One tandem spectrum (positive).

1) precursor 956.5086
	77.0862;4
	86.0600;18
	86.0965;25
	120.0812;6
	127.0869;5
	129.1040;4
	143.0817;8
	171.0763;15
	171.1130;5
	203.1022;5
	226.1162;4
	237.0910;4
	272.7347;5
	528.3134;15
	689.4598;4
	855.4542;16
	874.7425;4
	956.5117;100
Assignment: Low-mass fragments fit 171.1130 C8H15N2O2+, 171.0763 C7H11N2O3+, 143.0817 C6H11N2O2+, 127.0869 C6H11N2O+, 120.0812 C8H10N+, 86.0965 C5H12N+, 86.0600 C4H8NO+. No formula scored well. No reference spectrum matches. RT 173 s.

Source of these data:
Sample origin: Homo sapiens
Acquired on: Q Exactive
Material: tooth powder
Method: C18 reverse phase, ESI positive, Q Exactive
Clinical group: no disease reported
Extract: methanol-water (1:1)
Dataset: phase2 1000 teeth
Repository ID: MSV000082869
